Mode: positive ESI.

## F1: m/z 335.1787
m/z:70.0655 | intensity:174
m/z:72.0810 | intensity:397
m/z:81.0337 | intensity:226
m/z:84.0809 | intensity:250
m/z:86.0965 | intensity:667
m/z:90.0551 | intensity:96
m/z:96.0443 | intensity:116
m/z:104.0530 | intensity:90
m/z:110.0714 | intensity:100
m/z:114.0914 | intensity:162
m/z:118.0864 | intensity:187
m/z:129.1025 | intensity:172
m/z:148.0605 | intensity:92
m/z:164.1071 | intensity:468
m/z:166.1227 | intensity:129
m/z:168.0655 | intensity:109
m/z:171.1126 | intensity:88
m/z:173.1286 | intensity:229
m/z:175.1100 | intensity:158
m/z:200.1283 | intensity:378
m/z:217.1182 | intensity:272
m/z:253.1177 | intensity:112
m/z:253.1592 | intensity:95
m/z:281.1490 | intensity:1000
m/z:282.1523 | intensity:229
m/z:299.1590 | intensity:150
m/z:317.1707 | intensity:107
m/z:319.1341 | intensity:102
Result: Candidate ion formulas, none certain: C14H27N2O7+ (score 0.15, explains 91%). Precursor loses 2 H2O to 299.1590, 3 H2O to 281.1490. Low-mass fragments fit 118.0864 C5H12NO2+, 90.0551 C3H8NO2+, 86.0965 C5H12N+, 84.0809 C5H10N+, 72.0810 C4H10N+, 70.0655 C4H8N+. tR 31 s.

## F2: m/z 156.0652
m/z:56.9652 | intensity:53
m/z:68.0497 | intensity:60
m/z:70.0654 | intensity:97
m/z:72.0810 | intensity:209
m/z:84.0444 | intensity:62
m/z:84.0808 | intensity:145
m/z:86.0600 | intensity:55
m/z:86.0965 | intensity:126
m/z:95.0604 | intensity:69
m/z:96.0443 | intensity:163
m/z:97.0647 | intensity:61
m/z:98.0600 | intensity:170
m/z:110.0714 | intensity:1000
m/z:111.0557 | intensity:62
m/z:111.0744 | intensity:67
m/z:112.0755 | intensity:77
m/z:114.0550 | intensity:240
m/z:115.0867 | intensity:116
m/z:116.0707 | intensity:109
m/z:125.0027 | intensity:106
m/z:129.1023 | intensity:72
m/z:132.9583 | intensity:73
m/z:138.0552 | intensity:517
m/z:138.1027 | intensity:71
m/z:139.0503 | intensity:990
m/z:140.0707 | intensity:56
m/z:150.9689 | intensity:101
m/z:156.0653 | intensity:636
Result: Tentative composition C7H10NO3+. tR 27 s.

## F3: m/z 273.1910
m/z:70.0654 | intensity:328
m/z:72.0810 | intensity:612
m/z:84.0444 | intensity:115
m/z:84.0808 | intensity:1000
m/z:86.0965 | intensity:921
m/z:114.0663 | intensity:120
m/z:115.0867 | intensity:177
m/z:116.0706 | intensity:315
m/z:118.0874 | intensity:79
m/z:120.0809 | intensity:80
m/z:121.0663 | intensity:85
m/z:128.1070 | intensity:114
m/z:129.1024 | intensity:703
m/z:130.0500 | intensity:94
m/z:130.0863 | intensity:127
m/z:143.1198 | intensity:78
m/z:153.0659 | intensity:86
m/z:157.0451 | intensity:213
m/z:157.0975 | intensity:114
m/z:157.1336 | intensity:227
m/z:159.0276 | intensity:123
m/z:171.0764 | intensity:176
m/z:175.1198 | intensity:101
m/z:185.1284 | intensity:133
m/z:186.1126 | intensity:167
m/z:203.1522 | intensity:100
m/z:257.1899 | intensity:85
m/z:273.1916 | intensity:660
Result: Tentative composition C12H25N4O3+. tR 46 s.
Peaks:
- 273.1916 precursor
- 186.1126 C9H16NO3+ (loss of C3H9N3)
- 185.1284 C9H17N2O2+ (loss of C3H8N2O)
- 175.1198 C6H15N4O2+ (loss of C6H10O)
- 171.0764 C7H11N2O3+
- 157.1336 C8H17N2O+
- 157.0975 C7H13N2O2+
- 130.0863 C6H12NO2+
- 130.0500 C5H8NO3+
- 129.1024 C6H13N2O+
- 128.1070 C7H14NO+
- 120.0809 C8H10N+
- 118.0874 C5H12NO2+
- 116.0706 C5H10NO2+
- 115.0867 C5H11N2O+
- 114.0663 C4H8N3O+
- 86.0965 C5H12N+
- 84.0808 C5H10N+
- 84.0444 C4H6NO+
- 72.0810 C4H10N+
- 70.0654 C4H8N+

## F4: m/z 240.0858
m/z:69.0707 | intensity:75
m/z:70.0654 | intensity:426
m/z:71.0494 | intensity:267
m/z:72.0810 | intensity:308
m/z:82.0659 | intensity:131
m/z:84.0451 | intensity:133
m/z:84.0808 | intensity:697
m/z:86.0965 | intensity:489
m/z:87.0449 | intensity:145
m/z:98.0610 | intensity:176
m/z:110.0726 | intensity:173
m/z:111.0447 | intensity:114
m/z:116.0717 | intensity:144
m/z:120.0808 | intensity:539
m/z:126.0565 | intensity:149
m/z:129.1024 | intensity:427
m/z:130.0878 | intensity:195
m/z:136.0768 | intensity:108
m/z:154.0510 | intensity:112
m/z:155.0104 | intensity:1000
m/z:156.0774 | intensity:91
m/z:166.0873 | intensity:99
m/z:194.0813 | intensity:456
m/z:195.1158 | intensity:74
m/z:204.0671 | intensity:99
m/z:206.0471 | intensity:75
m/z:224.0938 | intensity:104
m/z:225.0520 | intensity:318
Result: Tentative composition C11H14NO5+. A better scan would help confirm this. tR 56 s.
Peaks:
- 204.0671 C11H10NO3+ (loss of 2 H2O)
- 194.0813 C10H12NO3+ (loss of CH2O2)
- 166.0873 C9H12NO2+ (loss of C2H2O3)
- 154.0510 C7H8NO3+ (loss of C4H6O2)
- 136.0768 C8H10NO+
- 120.0808 C8H10N+
- 116.0717 C5H10NO2+
- 111.0447 C6H7O2+
- 98.0610 C5H8NO+
- 87.0449 C4H7O2+
- 84.0808 C5H10N+
- 84.0451 C4H6NO+
- 82.0659 C5H8N+
- 72.0810 C4H10N+
- 71.0494 C4H7O+
- 70.0654 C4H8N+
- 69.0707 C5H9+

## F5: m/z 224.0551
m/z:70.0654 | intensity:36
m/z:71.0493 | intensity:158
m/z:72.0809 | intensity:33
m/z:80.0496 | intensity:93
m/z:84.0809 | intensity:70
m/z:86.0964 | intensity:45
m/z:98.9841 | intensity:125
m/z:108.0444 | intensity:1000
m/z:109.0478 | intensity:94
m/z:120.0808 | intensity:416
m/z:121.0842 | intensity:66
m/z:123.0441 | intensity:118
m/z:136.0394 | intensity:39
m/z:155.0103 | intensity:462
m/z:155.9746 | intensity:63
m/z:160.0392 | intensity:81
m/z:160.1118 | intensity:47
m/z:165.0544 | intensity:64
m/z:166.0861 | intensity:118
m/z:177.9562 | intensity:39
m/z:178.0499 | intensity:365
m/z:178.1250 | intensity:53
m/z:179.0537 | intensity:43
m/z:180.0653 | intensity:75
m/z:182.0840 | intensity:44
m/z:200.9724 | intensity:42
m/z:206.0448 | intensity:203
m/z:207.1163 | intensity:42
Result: Likely formula C10H9NO5 ([M+H]+, ion C10H10NO5+). tR 48 s.
Peaks:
- 206.0448 C10H8NO4+ (loss of H2O)
- 180.0653 C9H10NO3+ (loss of CO2)
- 178.0499 C9H8NO3+ (loss of CH2O2)
- 165.0544 C9H9O3+ (loss of CHNO2)
- 160.0392 C9H6NO2+ (loss of CH2O2 + H2O)
- 123.0441 C7H7O2+
- 108.0444 C6H6NO+
- 80.0496 C5H6N+
- 71.0493 C4H7O+
Possible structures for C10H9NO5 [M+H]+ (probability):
- O=Cc1ccc2n1C(CC(=O)O)C(=O)OC2 (in silico) (0.09)
- O=C1C=CC(=NC(CC(=O)O)C(=O)O)C=C1 (in silico) (0.04)
- not listed (0.87)

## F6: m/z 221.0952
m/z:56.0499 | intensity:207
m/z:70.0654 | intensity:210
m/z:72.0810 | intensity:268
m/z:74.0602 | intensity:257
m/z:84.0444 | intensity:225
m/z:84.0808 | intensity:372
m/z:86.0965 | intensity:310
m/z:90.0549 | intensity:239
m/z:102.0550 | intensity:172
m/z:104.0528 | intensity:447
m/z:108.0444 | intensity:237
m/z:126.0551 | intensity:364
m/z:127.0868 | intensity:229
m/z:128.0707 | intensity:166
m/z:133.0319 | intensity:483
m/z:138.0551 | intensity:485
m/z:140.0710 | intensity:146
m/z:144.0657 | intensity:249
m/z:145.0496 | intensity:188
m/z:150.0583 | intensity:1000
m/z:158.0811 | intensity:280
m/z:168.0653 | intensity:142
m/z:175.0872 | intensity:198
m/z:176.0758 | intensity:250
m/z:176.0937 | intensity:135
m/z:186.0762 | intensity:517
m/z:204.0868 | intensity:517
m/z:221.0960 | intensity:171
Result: Tentatively Alanyl-methionine, CSCCC(NC(=O)C(C)N)C(=O)O or a related isomer (C8H16N2O3S, [M+H]+). Class: Carboxylic acids and derivatives. tR 29 s.
Peaks:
- 221.0960 precursor
- 158.0811 C7H12NO3+ (loss of CH5NS)
- 150.0583 C5H12NO2S+ (loss of C3H5NO)
- 144.0657 C6H10NO3+ (loss of C2H7NS)
- 140.0710 C7H10NO2+ (loss of CH7NOS)
- 138.0551 C7H8NO2+ (loss of CH9NOS)
- 133.0319 C5H9O2S+ (loss of C3H8N2O)
- 128.0707 C6H10NO2+ (loss of C2H7NOS)
- 127.0868 C6H11N2O+ (loss of C2H6O2S)
- 126.0551 C6H8NO2+ (loss of C2H9NOS)
- 108.0444 C6H6NO+
- 104.0528 C4H10NS+
- 102.0550 C4H8NO2+
- 90.0549 C3H8NO2+
- 86.0965 C5H12N+
- 84.0808 C5H10N+
- 84.0444 C4H6NO+
- 74.0602 C3H8NO+
- 72.0810 C4H10N+
- 70.0654 C4H8N+
- 56.0499 C3H6N+
Possible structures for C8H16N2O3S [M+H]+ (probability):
- Alanyl-methionine, CSCCC(NC(=O)C(C)N)C(=O)O (0.61)
- not listed (0.39)

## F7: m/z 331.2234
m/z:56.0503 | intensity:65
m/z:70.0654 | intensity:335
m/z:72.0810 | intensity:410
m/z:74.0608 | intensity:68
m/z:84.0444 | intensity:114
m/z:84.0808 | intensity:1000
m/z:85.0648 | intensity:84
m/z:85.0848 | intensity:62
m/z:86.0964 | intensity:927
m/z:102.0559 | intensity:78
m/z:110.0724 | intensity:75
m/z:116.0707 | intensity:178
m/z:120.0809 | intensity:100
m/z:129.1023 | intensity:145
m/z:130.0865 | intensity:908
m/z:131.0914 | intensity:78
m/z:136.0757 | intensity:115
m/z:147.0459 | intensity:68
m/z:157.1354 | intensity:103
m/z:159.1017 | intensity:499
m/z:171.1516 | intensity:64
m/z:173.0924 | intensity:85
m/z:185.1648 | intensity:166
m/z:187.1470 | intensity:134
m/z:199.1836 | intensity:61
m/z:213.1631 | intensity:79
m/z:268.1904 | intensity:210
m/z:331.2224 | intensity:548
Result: Tentative composition C16H31N2O5+. tR 91 s.
Peaks:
- 331.2224 precursor
- 268.1904 C15H26NO3+ (loss of CH5NO2)
- 187.1470 C14H19+
- 185.1648 C10H21N2O+
- 173.0924 C7H13N2O3+
- 159.1017 C8H15O3+
- 136.0757 C8H10NO+
- 130.0865 C6H12NO2+
- 129.1023 C6H13N2O+
- 120.0809 C8H10N+
- 116.0707 C5H10NO2+
- 102.0559 C4H8NO2+
- 86.0964 C5H12N+
- 85.0648 C5H9O+
- 84.0808 C5H10N+
- 84.0444 C4H6NO+
- 74.0608 C3H8NO+
- 72.0810 C4H10N+
- 70.0654 C4H8N+
- 56.0503 C3H6N+

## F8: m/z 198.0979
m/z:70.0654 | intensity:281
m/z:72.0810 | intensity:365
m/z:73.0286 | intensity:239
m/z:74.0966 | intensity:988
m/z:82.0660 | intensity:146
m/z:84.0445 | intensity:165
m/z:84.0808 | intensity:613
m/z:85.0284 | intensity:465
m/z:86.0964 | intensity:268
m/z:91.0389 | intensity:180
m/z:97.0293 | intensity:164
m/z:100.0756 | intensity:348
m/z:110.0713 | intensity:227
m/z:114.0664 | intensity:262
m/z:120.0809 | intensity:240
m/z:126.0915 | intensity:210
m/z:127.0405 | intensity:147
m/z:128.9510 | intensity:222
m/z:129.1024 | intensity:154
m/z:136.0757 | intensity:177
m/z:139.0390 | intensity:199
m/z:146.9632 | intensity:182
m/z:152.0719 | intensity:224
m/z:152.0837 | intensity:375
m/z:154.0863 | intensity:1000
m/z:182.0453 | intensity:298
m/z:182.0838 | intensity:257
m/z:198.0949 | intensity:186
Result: Tentative composition C6H16NO6+. Another ion of the same compound would help confirm this. tR 44 s.

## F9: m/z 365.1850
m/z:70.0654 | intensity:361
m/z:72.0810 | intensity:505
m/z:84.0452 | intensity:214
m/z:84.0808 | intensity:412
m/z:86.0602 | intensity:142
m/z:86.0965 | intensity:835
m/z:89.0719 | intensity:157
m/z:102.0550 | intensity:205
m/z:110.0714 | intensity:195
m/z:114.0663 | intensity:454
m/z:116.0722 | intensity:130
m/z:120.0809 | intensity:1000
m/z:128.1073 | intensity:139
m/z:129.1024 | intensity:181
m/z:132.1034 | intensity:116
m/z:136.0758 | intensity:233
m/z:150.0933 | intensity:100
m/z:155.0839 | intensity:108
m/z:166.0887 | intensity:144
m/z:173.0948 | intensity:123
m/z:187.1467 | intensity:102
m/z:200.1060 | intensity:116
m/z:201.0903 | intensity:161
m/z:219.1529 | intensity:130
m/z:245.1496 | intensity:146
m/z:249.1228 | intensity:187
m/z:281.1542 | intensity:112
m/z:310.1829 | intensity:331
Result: Low-mass fragments fit 120.0809 C8H10N+, 102.0550 C4H8NO2+, 89.0719 C3H9N2O+, 86.0965 C5H12N+, 86.0602 C4H8NO+, 84.0808 C5H10N+, 84.0452 C4H6NO+, 72.0810 C4H10N+, 70.0654 C4H8N+. tR 91 s.

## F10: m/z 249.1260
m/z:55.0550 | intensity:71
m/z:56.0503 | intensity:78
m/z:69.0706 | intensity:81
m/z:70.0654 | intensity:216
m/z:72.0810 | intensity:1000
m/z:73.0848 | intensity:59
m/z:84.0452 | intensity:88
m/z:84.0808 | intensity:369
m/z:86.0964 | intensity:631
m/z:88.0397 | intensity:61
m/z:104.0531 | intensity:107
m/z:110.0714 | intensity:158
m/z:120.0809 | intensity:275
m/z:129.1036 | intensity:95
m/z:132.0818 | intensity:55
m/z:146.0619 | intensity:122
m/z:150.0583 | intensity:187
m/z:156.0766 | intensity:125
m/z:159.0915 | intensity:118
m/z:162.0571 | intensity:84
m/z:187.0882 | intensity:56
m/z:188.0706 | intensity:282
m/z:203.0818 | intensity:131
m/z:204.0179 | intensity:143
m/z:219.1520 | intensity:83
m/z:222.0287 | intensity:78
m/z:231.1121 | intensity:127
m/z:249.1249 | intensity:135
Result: Likely formula C10H20N2O3S ([M+H]+, ion C10H21N2O3S+). tR 104 s.
Peaks:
- 249.1249 precursor
- 159.0915 C10H11N2+ (loss of H10O3S)
- 150.0583 C5H12NO2S+ (loss of C5H9NO)
- 132.0818 C9H10N+
- 120.0809 C8H10N+
- 104.0531 C4H10NS+
- 88.0397 C3H6NO2+
- 86.0964 C5H12N+
- 84.0808 C5H10N+
- 84.0452 C4H6NO+
- 72.0810 C4H10N+
- 70.0654 C4H8N+
- 69.0706 C5H9+
- 56.0503 C3H6N+
- 55.0550 C4H7+
Possible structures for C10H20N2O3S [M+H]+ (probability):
- CSCCC(NC(=O)C(N)C(C)C)C(=O)O (0.30)
- not listed (0.70)

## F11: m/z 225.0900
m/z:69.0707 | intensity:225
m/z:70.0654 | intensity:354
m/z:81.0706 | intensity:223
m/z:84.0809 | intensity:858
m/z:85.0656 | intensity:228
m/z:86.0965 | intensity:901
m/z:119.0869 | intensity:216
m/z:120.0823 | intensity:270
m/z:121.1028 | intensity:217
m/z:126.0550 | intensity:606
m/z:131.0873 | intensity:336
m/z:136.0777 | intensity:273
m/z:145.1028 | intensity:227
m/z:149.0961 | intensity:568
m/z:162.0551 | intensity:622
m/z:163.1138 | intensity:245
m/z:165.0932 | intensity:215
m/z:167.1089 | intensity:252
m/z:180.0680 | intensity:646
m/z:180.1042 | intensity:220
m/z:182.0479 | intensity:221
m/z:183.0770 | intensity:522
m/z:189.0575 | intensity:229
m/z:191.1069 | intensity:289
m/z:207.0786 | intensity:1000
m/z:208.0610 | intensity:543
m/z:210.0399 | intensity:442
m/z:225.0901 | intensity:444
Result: Candidate ion formulas, none certain: C7H17N2O4S+ (score 0.47, explains 42%). Precursor loses H2O to 207.0786, CH3NO to 180.0680. Low-mass fragments fit 86.0965 C5H12N+, 85.0656 C5H9O+, 84.0809 C5H10N+, 81.0706 C6H9+, 70.0654 C4H8N+, 69.0707 C5H9+. tR 101 s.

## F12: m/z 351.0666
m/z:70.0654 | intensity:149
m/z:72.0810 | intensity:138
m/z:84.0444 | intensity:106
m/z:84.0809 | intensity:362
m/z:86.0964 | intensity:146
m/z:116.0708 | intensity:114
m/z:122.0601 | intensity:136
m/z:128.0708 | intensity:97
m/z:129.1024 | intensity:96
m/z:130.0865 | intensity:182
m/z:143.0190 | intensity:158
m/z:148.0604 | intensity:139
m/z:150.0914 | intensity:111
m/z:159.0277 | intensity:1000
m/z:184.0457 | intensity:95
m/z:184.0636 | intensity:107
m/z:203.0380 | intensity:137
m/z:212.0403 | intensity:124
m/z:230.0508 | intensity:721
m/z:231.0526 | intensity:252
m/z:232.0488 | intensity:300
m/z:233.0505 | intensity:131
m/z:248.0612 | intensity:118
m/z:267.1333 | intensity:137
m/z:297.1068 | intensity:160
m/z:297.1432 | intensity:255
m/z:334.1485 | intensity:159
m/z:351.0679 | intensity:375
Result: Low-mass fragments fit 116.0708 C5H10NO2+, 86.0964 C5H12N+, 84.0809 C5H10N+, 84.0444 C4H6NO+, 72.0810 C4H10N+, 70.0654 C4H8N+. tR 22 s.

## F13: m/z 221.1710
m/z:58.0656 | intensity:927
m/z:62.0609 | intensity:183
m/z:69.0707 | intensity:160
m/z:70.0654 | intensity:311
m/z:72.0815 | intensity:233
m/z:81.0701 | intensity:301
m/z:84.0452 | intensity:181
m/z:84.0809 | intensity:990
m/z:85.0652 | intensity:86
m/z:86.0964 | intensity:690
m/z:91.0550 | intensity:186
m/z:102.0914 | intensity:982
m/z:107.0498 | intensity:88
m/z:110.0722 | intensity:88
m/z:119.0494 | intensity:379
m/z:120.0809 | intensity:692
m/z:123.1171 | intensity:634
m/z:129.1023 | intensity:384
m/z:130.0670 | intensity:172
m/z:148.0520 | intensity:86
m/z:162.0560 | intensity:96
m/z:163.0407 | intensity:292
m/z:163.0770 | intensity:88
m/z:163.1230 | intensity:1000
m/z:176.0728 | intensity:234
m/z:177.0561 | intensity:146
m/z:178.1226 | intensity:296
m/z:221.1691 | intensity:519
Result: Low-mass fragments fit 62.0609 C2H8NO+. tR 99 s.

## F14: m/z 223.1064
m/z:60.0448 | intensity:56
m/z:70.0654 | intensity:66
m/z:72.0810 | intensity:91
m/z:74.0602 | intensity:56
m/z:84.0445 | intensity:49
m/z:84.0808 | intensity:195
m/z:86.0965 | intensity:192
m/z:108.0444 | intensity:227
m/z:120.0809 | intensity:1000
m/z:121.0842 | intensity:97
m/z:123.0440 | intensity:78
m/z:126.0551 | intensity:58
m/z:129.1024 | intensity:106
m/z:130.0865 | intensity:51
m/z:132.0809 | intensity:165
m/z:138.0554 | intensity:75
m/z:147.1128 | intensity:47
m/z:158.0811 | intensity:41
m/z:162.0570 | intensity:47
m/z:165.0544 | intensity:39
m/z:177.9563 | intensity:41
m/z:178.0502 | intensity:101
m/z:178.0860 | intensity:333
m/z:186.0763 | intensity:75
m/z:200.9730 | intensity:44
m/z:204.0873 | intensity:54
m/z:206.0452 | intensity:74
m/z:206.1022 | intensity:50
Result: Likely formula C11H14N2O3 ([M+H]+, ion C11H15N2O3+). tR 36 s.
Peaks:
- 178.0860 C10H12NO2+ (loss of CH3NO)
- 178.0502 C9H8NO3+ (loss of C2H7N)
- 158.0811 C7H12NO3+ (loss of C4H3N)
- 138.0554 C7H8NO2+ (loss of C4H7NO)
- 132.0809 C9H10N+ (loss of C2H5NO3)
- 130.0865 C6H12NO2+ (loss of C5H3NO)
- 126.0551 C6H8NO2+ (loss of C5H7NO)
- 123.0440 C7H7O2+
- 120.0809 C8H10N+
- 108.0444 C6H6NO+
- 86.0965 C5H12N+
- 84.0808 C5H10N+
- 84.0445 C4H6NO+
- 74.0602 C3H8NO+
- 72.0810 C4H10N+
- 70.0654 C4H8N+
- 60.0448 C2H6NO+

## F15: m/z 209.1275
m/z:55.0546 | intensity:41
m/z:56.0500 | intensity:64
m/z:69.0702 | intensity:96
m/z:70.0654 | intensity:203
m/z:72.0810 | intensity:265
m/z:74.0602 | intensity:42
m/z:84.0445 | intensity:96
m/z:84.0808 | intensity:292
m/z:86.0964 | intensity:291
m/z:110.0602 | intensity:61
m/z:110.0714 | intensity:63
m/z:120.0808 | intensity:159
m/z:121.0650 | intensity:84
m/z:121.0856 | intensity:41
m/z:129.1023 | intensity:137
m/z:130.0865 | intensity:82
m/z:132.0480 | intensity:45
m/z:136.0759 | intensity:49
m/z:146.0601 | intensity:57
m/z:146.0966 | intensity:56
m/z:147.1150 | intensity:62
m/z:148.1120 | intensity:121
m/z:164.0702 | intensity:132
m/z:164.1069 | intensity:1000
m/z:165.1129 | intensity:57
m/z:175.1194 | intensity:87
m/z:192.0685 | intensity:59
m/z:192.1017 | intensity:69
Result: Tentative composition C11H17N2O2+. May be an in-source fragment. tR 35 s.
Peaks:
- 192.1017 C11H14NO2+ (loss of NH3)
- 164.1069 C10H14NO+ (loss of CH3NO)
- 164.0702 C9H10NO2+ (loss of C2H7N)
- 148.1120 C10H14N+ (loss of CH3NO2)
- 146.0966 C10H12N+ (loss of CH5NO2)
- 146.0601 C9H8NO+ (loss of C2H9NO)
- 136.0759 C8H10NO+ (loss of C3H7NO)
- 130.0865 C6H12NO2+ (loss of C5H5N)
- 129.1023 C6H13N2O+ (loss of C5H4O)
- 121.0650 C8H9O+ (loss of C3H8N2O)
- 120.0808 C8H10N+ (loss of C3H7NO2)
- 110.0602 C6H8NO+ (loss of C5H9NO)
- 86.0964 C5H12N+
- 84.0808 C5H10N+
- 84.0445 C4H6NO+
- 74.0602 C3H8NO+
- 72.0810 C4H10N+
- 70.0654 C4H8N+
- 69.0702 C5H9+
- 56.0500 C3H6N+
- 55.0546 C4H7+

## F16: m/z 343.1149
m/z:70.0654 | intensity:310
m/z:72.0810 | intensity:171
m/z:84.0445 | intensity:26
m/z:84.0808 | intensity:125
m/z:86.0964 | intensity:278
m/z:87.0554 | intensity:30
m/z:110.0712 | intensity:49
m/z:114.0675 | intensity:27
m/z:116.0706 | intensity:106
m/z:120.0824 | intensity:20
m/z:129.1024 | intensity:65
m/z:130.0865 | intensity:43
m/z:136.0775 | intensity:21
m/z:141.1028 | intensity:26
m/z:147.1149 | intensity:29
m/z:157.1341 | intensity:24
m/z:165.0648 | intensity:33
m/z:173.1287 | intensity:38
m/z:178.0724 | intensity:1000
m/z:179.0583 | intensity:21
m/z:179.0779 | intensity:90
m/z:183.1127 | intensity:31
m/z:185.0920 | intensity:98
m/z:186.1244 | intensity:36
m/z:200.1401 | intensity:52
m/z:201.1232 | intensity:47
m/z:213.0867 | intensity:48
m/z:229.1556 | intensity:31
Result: Candidate ion formulas, none certain: C14H19N2O8+ (score 0.12, explains 90%). Low-mass fragments fit 116.0706 C5H10NO2+, 86.0964 C5H12N+, 84.0808 C5H10N+, 72.0810 C4H10N+, 70.0654 C4H8N+. tR 98 s.

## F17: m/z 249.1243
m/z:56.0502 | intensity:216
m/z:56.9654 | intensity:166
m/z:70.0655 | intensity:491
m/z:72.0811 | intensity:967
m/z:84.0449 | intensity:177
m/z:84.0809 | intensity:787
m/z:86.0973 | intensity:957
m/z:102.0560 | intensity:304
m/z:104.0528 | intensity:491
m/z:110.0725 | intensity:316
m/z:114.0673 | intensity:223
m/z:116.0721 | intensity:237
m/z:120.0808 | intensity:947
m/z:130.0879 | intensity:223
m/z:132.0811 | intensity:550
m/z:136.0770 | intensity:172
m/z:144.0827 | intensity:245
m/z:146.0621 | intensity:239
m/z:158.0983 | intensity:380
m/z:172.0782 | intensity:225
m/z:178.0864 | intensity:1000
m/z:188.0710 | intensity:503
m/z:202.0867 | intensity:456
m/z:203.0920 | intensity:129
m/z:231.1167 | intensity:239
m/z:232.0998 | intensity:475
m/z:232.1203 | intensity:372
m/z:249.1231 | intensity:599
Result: Tentative composition C13H17N2O3+. tR 69 s.
Peaks:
- 249.1231 precursor
- 232.1203 C13H16N2O2+•
- 202.0867 C12H12NO2+ (loss of CH5NO)
- 188.0710 C11H10NO2+ (loss of C2H7NO)
- 178.0864 C10H12NO2+ (loss of C3H5NO)
- 136.0770 C8H10NO+
- 132.0811 C9H10N+
- 120.0808 C8H10N+
- 102.0560 C4H8NO2+
- 86.0973 C5H12N+
- 84.0809 C5H10N+
- 84.0449 C4H6NO+
- 72.0811 C4H10N+
- 70.0655 C4H8N+
- 56.0502 C3H6N+

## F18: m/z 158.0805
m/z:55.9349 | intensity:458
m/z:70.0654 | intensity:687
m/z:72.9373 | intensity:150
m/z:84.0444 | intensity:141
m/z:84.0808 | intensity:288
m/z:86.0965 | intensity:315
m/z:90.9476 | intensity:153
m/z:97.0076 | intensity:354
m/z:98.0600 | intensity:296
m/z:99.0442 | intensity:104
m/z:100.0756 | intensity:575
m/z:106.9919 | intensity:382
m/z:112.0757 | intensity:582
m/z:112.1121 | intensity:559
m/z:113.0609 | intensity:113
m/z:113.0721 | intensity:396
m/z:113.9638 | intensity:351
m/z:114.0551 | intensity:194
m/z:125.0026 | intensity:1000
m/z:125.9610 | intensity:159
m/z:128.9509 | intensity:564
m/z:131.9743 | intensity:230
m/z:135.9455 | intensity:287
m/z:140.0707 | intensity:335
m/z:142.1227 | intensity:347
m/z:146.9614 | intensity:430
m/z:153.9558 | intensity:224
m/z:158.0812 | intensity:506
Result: Tentatively N-acetylproline, CC(=O)N1CCCC1C(=O)O (C7H11NO3, [M+H]+). Much of the strong signal is not assigned to this ion. tR 38 s.

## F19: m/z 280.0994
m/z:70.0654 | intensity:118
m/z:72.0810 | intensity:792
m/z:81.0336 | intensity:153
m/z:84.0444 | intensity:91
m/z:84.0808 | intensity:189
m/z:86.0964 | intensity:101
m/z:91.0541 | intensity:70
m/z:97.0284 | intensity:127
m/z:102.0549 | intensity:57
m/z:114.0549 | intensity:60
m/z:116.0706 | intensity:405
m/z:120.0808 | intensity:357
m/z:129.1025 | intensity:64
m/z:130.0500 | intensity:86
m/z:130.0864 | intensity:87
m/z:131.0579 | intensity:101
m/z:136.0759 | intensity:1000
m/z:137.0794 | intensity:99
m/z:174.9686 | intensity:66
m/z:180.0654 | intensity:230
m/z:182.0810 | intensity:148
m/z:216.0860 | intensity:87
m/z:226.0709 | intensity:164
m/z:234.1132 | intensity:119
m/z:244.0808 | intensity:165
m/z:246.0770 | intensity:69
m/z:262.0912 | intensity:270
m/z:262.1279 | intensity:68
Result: Candidate ion formulas, none certain: C14H18NO3S+ (score 0.41, explains 89%); C8H19NNaO8+ (score 0.36, explains 79%). Low-mass fragments fit 130.0500 C5H8NO3+, 120.0808 C8H10N+, 116.0706 C5H10NO2+, 114.0549 C5H8NO2+, 102.0549 C4H8NO2+, 91.0541 C7H7+, 86.0964 C5H12N+, 84.0808 C5H10N+, 84.0444 C4H6NO+, 72.0810 C4H10N+, 70.0654 C4H8N+. tR 46 s.

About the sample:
Species: Mus musculus
Acquired on: Q-Exactive
Preparation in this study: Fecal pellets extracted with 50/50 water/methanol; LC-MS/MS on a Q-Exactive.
Sample: time: collection 1; genotype: LDLR knockout; extract: 50/50 water/methanol; latitude and longitude as deposited: 32.84 N, 117.26 W; medium: high-fat diet; cage: 12; dose: 4 weeks; setting: On counter; material: feces; treatment: room air control
Title: Mouse Fecal Metabolites
Keywords: Mouse, Fecal, Feces
